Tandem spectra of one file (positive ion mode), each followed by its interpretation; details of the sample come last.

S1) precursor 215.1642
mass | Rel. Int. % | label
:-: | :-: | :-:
55.054 | 20 | C4H7+
57.034 | 6 | C3H5O+
67.054 | 31 | C5H7+
69.070 | 18 | C5H9+
71.049 | 11 | C4H7O+
74.096 | 7 | 
79.054 | 15 | C6H7+
81.070 | 73 | C6H9+
83.049 | 6 | C5H7O+
83.085 | 22 | C6H11+
85.065 | 17 | C5H9O+
91.054 | 19 | C7H7+
93.070 | 22 | C7H9+
95.085 | 100 | C7H11+
97.065 | 21 | C6H9O+
97.101 | 7 | C7H13+
99.080 | 9 | C6H11O+
105.070 | 26 | C8H9+
107.086 | 11 | C8H11+
109.101 | 12 | C8H13+
119.085 | 38 | C9H11+ loss of C3H12O3
121.101 | 12 | C9H13+ loss of C3H10O3
133.101 | 26 | C10H13+ loss of C2H10O3
135.117 | 18 | C10H15+ loss of C2H8O3
137.132 | 12 | C10H17+ loss of C2H6O3
161.132 | 66 | C12H17+ loss of 3 H2O
179.143 | 44 | C12H19O+ loss of 2 H2O
197.153 | 15 | C12H21O2+ loss of H2O
Ion C12H23O3+, likely [M+H]+ of C12H22O3; structure open. Confidence 0.86. Observed at 4.7 min.

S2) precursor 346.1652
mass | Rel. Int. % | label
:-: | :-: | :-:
55.054 | 3 | 
67.054 | 5 | C5H7+
69.070 | 4 | 
71.049 | 4 | 
79.054 | 4 | 
81.070 | 6 | C6H9+
91.054 | 5 | C7H7+
93.070 | 5 | C7H9+
95.085 | 6 | C7H11+
105.070 | 4 | 
107.086 | 3 | 
109.101 | 4 | 
119.085 | 4 | C9H11+
123.080 | 4 | 
126.022 | 4 | 
133.101 | 3 | 
205.100 | 8 | C16H13+
221.153 | 4 | 
223.075 | 5 | 
223.111 | 4 | C16H15O+
225.091 | 12 | C15H13O2+
233.096 | 13 | C17H13O+
236.082 | 7 | 
249.090 | 12 | C17H13O2+ loss of C2H11NO3
251.106 | 79 | C17H15O2+ loss of C2H9NO3
265.120 | 8 | 
293.115 | 11 | 
311.127 | 100 | C19H19O4+ loss of H2O + NH3
Ion C19H24NO5+, likely [M+NH4]+ of C19H20O5; structure open. Confidence 0.86. Observed at 4.7 min.

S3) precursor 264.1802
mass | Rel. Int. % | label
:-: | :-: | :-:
55.054 | 7 | C4H7+
57.034 | 6 | C3H5O+
59.049 | 7 | C3H7O+
67.054 | 73 | C5H7+
69.070 | 3 | 
71.049 | 3 | 
81.070 | 10 | C6H9+
83.085 | 8 | C6H11+
85.064 | 4 | C5H9O+
91.054 | 4 | 
95.085 | 4 | 
109.101 | 91 | C8H13+
111.080 | 3 | 
119.085 | 7 | C9H11+
123.116 | 3 | 
137.096 | 6 | C9H13O+
155.106 | 22 | C9H15O2+
173.117 | 38 | C9H17O3+ loss of C3H9NO2
229.143 | 100 | C12H21O4+ loss of H2O + NH3
Tentatively the lipid MG 9:1;O (C12H22O5, [M+NH4]+). Confidence 0.56. Observed at 4.7 min.

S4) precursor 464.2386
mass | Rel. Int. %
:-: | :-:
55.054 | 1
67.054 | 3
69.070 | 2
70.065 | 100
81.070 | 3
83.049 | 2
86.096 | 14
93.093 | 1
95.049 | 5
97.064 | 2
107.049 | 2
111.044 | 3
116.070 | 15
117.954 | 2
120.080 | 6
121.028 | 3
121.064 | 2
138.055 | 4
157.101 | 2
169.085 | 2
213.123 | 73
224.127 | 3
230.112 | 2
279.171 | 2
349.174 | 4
By mass alone: 120.080 C8H10N+, 116.070 C5H10NO2+, 86.096 C5H12N+, 70.065 C4H8N+. Commonly read as 70.065 (proline immonium), though other structures fit. Tentative formulas, best first: C23H34N3O7+, score 0.45. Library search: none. Observed at 4.8 min.

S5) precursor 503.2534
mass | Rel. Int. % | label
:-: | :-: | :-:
79.054 | 1 | 
94.065 | 3 | 
107.049 | 26 | C7H7O+
120.080 | 3 | 
123.068 | 1 | 
134.095 | 1 | 
136.075 | 2 | 
138.091 | 23 | C8H12NO+
154.086 | 7 | C8H12NO2+
166.086 | 2 | 
179.094 | 2 | 
196.112 | 1 | 
198.091 | 1 | 
199.099 | 1 | 
200.107 | 4 | 
212.106 | 5 | C14H14NO+
226.122 | 1 | 
254.117 | 7 | C16H16NO2+
257.104 | 3 | 
260.127 | 6 | C15H18NO3+
272.127 | 100 | C16H18NO3+
366.169 | 24 | C22H24NO4+
397.211 | 3 | 
503.252 | 12 | C30H35N2O5+ precursor
Best ion formula, uncertain: C30H35N2O5+. Confidence 0.64. Observed at 4.8 min.

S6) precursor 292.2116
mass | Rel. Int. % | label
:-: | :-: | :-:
55.054 | 8 | C4H7+
67.054 | 23 | C5H7+
69.070 | 20 | C5H9+
71.049 | 54 | C4H7O+
71.085 | 10 | C5H11+
79.054 | 10 | C6H7+
81.070 | 14 | C6H9+
83.085 | 8 | C6H11+
87.044 | 34 | C4H7O2+
91.054 | 7 | C7H7+
93.070 | 15 | C7H9+
95.085 | 24 | C7H11+
97.065 | 8 | C6H9O+
99.044 | 100 | C5H7O2+
99.080 | 7 | C6H11O+
105.070 | 8 | C8H9+
109.101 | 14 | C8H13+
111.080 | 12 | C7H11O+
113.060 | 9 | C6H9O2+
115.039 | 25 | C5H7O3+
117.054 | 55 | C5H9O3+
119.085 | 11 | C9H11+
123.080 | 23 | C8H11O+
139.075 | 21 | C8H11O2+
175.147 | 8 | C13H19+
203.142 | 7 | C14H19O+ loss of H11NO4
221.153 | 39 | C14H21O2+ loss of H9NO3
239.164 | 46 | C14H23O3+ loss of 2 H2O + NH3
Tentatively the lipid FA 14:1;O3 (C14H26O5, [M+NH4]+). Confidence 0.72. Observed at 4.8 min.

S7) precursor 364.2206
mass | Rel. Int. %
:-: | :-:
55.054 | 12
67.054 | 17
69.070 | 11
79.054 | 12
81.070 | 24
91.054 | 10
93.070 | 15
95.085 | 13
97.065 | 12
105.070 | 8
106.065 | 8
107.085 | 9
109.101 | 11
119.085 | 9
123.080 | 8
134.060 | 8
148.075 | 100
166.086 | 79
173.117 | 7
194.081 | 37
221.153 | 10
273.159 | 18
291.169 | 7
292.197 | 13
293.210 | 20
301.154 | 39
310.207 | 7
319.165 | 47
By mass alone: 173.117 C9H17O3+, 123.080 C8H11O+, 119.085 C9H11+, 109.101 C8H13+, 107.085 C8H11+, 106.065 C7H8N+, 105.070 C8H9+, 97.065 C6H9O+, 95.085 C7H11+, 93.070 C7H9+, 91.054 C7H7+, 81.070 C6H9+, 79.054 C6H7+, 69.070 C5H9+, 67.054 C5H7+, 55.054 C4H7+. No formula scored well. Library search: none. Observed at 4.8 min.

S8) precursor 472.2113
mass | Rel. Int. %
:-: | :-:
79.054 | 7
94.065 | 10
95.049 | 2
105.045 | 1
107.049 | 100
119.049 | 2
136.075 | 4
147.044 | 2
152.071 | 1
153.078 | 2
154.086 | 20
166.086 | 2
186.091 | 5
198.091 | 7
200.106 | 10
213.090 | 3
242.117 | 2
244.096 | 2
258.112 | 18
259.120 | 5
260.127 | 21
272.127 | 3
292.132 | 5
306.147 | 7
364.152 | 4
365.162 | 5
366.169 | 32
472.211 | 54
Tentative formulas, best first: C29H30NO5+, score 0.77. The first would be C29H29NO5 as [M+H]+. Under C29H30NO5+: main product ions: 366.169 C22H24NO4+, 306.147 C20H20NO2+, 292.132 C19H18NO2+, 260.127 C15H18NO3+, 258.112 C15H16NO3+, 200.106 C13H14NO+, 198.091 C13H12NO+, 186.091 C12H12NO+, 154.086 C8H12NO2+, 136.075 C8H10NO+, 107.049 C7H7O+, 94.065 C6H8N+, 79.054 C6H7+. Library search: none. Observed at 4.8 min.

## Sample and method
Sample origin: Mus musculus
Acquired on: Q Exactive
Project: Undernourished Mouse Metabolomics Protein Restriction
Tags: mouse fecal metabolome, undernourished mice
